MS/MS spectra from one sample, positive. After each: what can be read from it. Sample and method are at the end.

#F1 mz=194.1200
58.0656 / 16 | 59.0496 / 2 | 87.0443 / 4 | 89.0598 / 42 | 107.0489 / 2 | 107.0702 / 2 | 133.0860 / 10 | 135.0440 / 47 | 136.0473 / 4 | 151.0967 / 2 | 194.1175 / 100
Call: C11H16NO2+; most likely C11H15NO2 as [M+H]+. No structure assigned. Estimated probability 0.88. Eluted at 2.6 min.
Peaks:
194.1175: precursor
135.0440: C8H7O2+ (loss of C3H9N)
107.0489: C7H7O+ (loss of C4H9NO)
87.0443: C4H7O2+ (loss of C7H9N)
59.0496: C3H7O+ (loss of C8H9NO)
58.0656: C3H8N+ (loss of C8H8O2)

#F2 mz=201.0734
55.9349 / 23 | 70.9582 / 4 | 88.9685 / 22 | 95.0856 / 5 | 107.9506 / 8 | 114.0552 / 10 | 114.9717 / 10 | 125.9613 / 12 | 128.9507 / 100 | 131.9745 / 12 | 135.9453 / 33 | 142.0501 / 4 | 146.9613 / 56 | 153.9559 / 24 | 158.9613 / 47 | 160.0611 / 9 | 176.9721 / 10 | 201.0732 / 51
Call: Reads as inorganic or metal-containing ion. Estimated probability 0.80. Eluted at 2.5 min.

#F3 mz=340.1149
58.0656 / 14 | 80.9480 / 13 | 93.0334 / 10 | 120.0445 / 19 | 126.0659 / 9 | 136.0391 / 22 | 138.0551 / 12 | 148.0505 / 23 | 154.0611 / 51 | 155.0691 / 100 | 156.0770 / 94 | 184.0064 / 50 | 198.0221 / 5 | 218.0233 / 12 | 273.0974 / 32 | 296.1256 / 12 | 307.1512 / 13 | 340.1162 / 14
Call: Neutral losses: CO2 to 296.1256. Small ions: 126.0659 C5H8N3O+, 58.0656 C3H8N+. Eluted at 2.5 min.

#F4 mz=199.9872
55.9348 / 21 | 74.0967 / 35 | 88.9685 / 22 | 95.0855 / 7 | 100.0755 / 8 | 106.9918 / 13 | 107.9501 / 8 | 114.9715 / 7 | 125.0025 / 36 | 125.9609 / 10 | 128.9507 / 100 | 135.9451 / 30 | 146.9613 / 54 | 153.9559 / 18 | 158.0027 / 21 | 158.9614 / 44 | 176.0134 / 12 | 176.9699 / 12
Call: Reads as iron adduct ion (FeC5H8N2O3+). Estimated probability 0.95. Eluted at 2.5 min.

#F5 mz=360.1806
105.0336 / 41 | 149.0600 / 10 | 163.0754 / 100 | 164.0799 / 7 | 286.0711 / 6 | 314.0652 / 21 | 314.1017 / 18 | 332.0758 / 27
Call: C20H26NO5+; most likely C20H22O5 as [M+NH4]+. No structure assigned. Likely class: Benzene and substituted derivatives. Estimated probability 0.84. Eluted at 2.5 min.
Candidates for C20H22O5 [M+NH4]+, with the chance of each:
Di(propylene glycol) dibenzoate, CC(COCC(C)OC(=O)c1ccccc1)OC(=O)c1ccccc1: 0.27
3-(3-benzoyloxypropoxy)propyl benzoate, O=C(OCCCOCCCOC(=O)c1ccccc1)c1ccccc1: 0.14
2-(2-benzoyloxypropoxy)propyl benzoate, CC(COC(=O)c1ccccc1)OCC(C)OC(=O)c1ccccc1: 0.13
2-(1-benzoyloxypropan-2-yloxy)propyl benzoate, CC(COC(=O)c1ccccc1)OC(C)COC(=O)c1ccccc1: 0.06
1-(1-benzoyloxypropoxy)propyl benzoate, CCC(OC(=O)c1ccccc1)OC(CC)OC(=O)c1ccccc1: 0.04
none of these: 0.36
Peaks:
163.0754: C10H11O2+ (loss of C10H15NO3)
149.0600: C9H9O2+
105.0336: C7H5O+

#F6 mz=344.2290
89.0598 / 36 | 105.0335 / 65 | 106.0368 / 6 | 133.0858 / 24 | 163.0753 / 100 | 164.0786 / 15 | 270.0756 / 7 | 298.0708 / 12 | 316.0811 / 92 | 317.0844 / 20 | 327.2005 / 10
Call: Tentatively heptaethylene glycol, OCCOCCOCCOCCOCCOCCOCCO (C14H30O8, [M+NH4]+). This scan alone may not settle the call. Estimated probability 0.59. Eluted at 2.5 min.
Candidates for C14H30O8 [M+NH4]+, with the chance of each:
heptaethylene glycol, OCCOCCOCCOCCOCCOCCOCCO: 0.59
none of these: 0.41
Peaks:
327.2005: C14H31O8+ (loss of NH3)
163.0753: C10H11O2+ (loss of C4H23NO6)
133.0858: C6H13O3+
105.0335: C7H5O+
89.0598: C4H9O2+

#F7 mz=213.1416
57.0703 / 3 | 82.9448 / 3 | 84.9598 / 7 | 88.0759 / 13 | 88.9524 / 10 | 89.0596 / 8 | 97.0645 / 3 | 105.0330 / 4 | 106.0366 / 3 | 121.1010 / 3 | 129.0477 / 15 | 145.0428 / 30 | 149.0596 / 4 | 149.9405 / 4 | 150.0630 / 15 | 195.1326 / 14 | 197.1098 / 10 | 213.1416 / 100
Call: Small ions: 121.1010 C9H13+, 57.0703 C4H9+. Eluted at 2.5 min.

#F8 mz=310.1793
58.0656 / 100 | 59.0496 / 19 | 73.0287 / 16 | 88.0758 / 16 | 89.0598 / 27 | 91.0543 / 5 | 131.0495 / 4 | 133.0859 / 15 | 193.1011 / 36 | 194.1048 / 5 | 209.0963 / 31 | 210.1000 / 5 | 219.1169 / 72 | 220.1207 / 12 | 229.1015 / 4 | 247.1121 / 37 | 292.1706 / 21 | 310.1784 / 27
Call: Tentative composition C20H24NO2+. Estimated probability 0.80. Eluted at 2.5 min.
Peaks:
310.1784: precursor
292.1706: C20H22NO+ (loss of H2O)
247.1121: C18H15O+ (loss of C2H9NO)
229.1015: C18H13+ (loss of C2H11NO2)
219.1169: C17H15+ (loss of C3H9NO2)
209.0963: C15H13O+ (loss of C5H11NO)
193.1011: C15H13+ (loss of C5H11NO2)
131.0495: C9H7O+ (loss of C11H17NO)
91.0543: C7H7+
88.0758: C4H10NO+
73.0287: C3H5O2+
59.0496: C3H7O+
58.0656: C3H8N+

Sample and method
Organism: Homo sapiens
MS platform: Q Exactive
Extract: ethanol-water (9:1)
Method: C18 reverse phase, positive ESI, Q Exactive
Run type: standard
Tags: SEED, untargeted metabolomics, fecal
Repository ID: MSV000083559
